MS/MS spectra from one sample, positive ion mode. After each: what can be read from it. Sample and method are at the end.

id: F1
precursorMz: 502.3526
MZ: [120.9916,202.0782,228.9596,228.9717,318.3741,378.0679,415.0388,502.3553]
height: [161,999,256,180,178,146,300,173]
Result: Likely siloxane background ion. A better scan would help confirm this. (p = 0.93). Retention 1230 s. Energy setting: 23.

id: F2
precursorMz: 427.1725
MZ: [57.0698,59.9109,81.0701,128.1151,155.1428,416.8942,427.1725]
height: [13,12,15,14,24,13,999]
annotation: ["C4H9+",null,"C6H9+",null,"C10H19O+",null,"precursor"]
Result: Tentatively C=C1C(=O)OC2C=C(COC(C)=O)CCC=C(C=O)CC(OC(=O)C(C)CC)C12 or a related isomer (C22H28O7, [M+Na]+). (p = 0.63). Retention 1223 s. Energy setting: 23.
Ranked candidates for C22H28O7 [M+Na]+: C=C1C(=O)OC2C=C(COC(C)=O)CCC=C(C=O)CC(OC(=O)C(C)CC)C12 0.34; C=C1C(=O)OC2C(C)C3C=CC(=O)C3(C)C(OC(=O)C(C)CC)C1C2OC(C)=O 0.04; not listed 0.62

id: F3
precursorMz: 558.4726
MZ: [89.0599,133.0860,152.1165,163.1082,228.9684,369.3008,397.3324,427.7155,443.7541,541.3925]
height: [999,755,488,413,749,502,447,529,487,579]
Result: Best ion formula, uncertain: C32H64NO6+. A better scan would help confirm this. Some main peaks are unassigned, so the spectrum may be mixed. Retention 1221 s. Energy setting: 23.

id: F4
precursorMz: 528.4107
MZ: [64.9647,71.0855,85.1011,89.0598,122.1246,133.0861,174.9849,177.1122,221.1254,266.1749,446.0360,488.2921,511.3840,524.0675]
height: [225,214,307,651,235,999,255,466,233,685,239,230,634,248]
annotation: [null,"C5H11+","C6H13+","C4H9O2+",null,"C6H13O3+",null,"C8H17O4+",null,"C15H24NO3+",null,null,"C26H55O9+ (loss of NH3)",null]
Result: Best ion formula, uncertain: C26H58NO9+. (p = 0.51). Retention 1226 s. Energy setting: 23.

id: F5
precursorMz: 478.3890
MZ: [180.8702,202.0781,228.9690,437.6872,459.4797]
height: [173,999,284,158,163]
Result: Best ion formula, uncertain: C29H52NO4+. The spectrum may be mixed. Retention 1229 s. Energy setting: 23.

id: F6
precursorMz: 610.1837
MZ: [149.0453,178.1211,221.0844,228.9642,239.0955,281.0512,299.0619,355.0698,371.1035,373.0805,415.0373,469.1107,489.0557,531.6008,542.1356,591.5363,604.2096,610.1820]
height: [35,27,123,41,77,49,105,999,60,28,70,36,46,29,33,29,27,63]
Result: Likely siloxane background ion. (p = 0.95). Retention 1226 s. Energy setting: 23.

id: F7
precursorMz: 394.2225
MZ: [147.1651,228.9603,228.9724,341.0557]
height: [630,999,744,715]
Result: Best ion formula, uncertain: C21H32NO6+. A better scan would help confirm this. Retention 1224 s. Energy setting: 23.

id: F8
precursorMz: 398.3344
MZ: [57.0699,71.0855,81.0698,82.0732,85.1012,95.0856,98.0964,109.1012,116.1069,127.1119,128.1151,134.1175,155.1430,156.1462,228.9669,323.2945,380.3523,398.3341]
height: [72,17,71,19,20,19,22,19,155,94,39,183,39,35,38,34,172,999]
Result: Composition C24H45O4+; not identified further. What was isolated is the M+1 isotope of that ion. The spectrum may be mixed. Retention 1230 s. Energy setting: 23.

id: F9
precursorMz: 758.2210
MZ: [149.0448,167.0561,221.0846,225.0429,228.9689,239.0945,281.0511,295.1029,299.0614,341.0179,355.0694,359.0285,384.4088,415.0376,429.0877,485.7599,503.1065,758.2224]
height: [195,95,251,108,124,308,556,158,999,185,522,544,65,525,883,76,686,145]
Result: Unassigned. Retention 1221 s. Energy setting: 23.

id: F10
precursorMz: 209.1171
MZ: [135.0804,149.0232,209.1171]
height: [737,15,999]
annotation: ["C9H11O+ (loss of C3H6O2)",null,"precursor"]
Result: Ion C12H17O3+, likely [M+H]+ of C12H16O3; structure open. (p = 0.84). Retention 1222 s. Energy setting: 23.

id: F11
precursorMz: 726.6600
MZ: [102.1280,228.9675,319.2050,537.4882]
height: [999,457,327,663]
annotation: [null,null,null,"C34H65O4+"]
Result: Best ion formula, uncertain: C44H88NO6+. Likely class: Glycerolipids. (p = 0.90). Retention 1225 s. Energy setting: 23.

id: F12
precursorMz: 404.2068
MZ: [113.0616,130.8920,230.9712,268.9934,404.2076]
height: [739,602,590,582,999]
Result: Best ion formula, uncertain: C22H30NO6+. A better scan would help confirm this. Some main peaks are unassigned, so the spectrum may be mixed. Retention 1226 s. Energy setting: 23.

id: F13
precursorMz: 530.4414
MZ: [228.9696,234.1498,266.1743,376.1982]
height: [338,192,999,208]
annotation: [null,null,"C15H24NO3+",null]
Result: Composition C30H60NO6+; not identified further. A better scan would help confirm this. (p = 0.91). Retention 1218 s. Energy setting: 23.

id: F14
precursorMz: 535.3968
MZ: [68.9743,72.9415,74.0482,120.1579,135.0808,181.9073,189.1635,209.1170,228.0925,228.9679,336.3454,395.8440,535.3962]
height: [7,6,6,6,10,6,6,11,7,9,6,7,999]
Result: Best ion formula, uncertain: C30H56NaO6+. This ion alone may not settle the call. Retention 1224 s. Energy setting: 23.

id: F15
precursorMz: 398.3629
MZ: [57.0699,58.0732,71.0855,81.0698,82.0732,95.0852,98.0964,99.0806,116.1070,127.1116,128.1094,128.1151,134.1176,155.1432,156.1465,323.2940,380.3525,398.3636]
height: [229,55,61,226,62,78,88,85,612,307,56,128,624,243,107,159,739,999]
annotation: ["C4H9+",null,"C5H11+","C6H9+",null,"C7H11+","C6H12N+","C6H11O+","C6H14NO+","C8H15O+",null,null,"C6H16NO2+","C10H19O+",null,"C21H39O2+ (loss of C3H9NO)","C24H46NO2+ (loss of H2O)","precursor"]
Result: Tentatively the lipid FA 18:1 amide of diisopropanolamine (C24H47NO3, [M+H]+). (p = 0.58) The spectrum may be mixed. Retention 1220 s. Energy setting: 23.

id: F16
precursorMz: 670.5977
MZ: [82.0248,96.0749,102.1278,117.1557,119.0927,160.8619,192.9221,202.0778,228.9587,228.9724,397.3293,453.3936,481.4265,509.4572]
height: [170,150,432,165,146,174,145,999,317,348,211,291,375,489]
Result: Composition C40H80NO6+; not identified further. Retention 1229 s. Energy setting: 23.

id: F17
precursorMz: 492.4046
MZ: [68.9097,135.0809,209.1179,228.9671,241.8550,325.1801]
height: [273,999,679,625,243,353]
annotation: [null,"C9H11O+","C12H17O3+",null,null,null]
Result: Best ion formula, uncertain: C30H54NO4+. A better scan would help confirm this. (p = 0.84). Retention 1220 s. Energy setting: 23.

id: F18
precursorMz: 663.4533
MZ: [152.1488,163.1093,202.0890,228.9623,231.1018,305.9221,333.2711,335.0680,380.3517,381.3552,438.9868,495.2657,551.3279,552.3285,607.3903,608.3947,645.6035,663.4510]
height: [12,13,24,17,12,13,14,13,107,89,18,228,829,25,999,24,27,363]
annotation: [null,null,null,null,null,null,null,null,null,null,null,"C30H40O4P+","C34H48O4P+",null,"C38H56O4P+ (loss of C4H8)",null,null,"precursor"]
Result: [M+H]+ of C42H63O4P, probably Tris(2,4-di-tert-butylphenyl)phosphate, CC(C)(C)c1ccc(OP(=O)(Oc2ccc(C(C)(C)C)cc2C(C)(C)C)Oc2ccc(C(C)(C)C)cc2C(C)(C)C)c(C(C)(C)C)c1. (p = 0.78). Retention 1219 s. Energy setting: 23.
Ranked candidates for C42H63O4P [M+H]+: Tris(2,4-di-tert-butylphenyl)phosphate, CC(C)(C)c1ccc(OP(=O)(Oc2ccc(C(C)(C)C)cc2C(C)(C)C)Oc2ccc(C(C)(C)C)cc2C(C)(C)C)c(C(C)(C)C)c1 0.78; not listed 0.22

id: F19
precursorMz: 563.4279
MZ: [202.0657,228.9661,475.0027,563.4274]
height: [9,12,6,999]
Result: Best ion formula, uncertain: C32H60NaO6+. A better scan would help confirm this. Retention 1222 s. Energy setting: 23.

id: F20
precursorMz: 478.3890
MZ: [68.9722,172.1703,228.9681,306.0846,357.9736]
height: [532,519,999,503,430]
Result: Best ion formula, uncertain: C29H52NO4+. Some main peaks are unassigned, so the spectrum may be mixed. The spectrum may be mixed. Retention 1218 s. Energy setting: 23.

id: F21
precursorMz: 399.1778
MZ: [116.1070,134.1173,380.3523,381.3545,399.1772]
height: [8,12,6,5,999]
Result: Best ion formula, uncertain: C21H28NaO6+. This ion alone may not settle the call. Retention 1224 s. Energy setting: 23.

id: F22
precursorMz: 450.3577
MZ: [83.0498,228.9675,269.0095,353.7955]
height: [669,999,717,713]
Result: Best ion formula, uncertain: C27H48NO4+. A better scan would help confirm this. Some main peaks are unassigned, so the spectrum may be mixed. Retention 1224 s. Energy setting: 23.

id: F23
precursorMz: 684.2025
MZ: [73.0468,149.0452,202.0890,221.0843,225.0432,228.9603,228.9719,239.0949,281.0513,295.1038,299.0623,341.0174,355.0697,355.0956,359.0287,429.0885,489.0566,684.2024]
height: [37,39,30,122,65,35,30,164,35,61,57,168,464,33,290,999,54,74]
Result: Likely siloxane background ion. (p = 0.95). Retention 1219 s. Energy setting: 23.

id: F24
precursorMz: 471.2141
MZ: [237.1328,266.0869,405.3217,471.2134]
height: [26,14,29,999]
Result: Best ion formula, uncertain: C25H36KO6+. Retention 1224 s. Energy setting: 23.

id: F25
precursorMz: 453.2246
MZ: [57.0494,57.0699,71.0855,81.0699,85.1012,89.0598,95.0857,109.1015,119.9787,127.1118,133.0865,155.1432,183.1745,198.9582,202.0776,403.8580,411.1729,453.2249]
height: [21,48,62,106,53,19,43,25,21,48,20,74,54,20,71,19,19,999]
annotation: [null,"C4H9+","C5H11+","C6H9+","C6H13+",null,"C7H11+","C8H13+",null,"C8H15O+",null,"C10H19O+","C12H23O+",null,"C16H10+•",null,null,"precursor"]
Result: Best ion formula, uncertain: C25H34NaO6+. A better scan would help confirm this. (p = 0.78) The spectrum may be mixed. Retention 1229 s. Energy setting: 23.
Ranked candidates for C25H34O6 [M+Na]+: Budesonide, CCCC1OC2CC3C4CCC5=CC(=O)C=CC5(C)C4C(O)CC3(C)C2(C(=O)CO)O1 0.16; not listed 0.84

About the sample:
Sample origin: Homo sapiens
Instrument: Thermo Orbitrap Exploris 240
Material: cultured fibroblast cells
Treatment: HCMV infection (TB40/E-GFP)
Strain: HFF-hTERT fibroblasts
Time: 24 hours post infection
Title: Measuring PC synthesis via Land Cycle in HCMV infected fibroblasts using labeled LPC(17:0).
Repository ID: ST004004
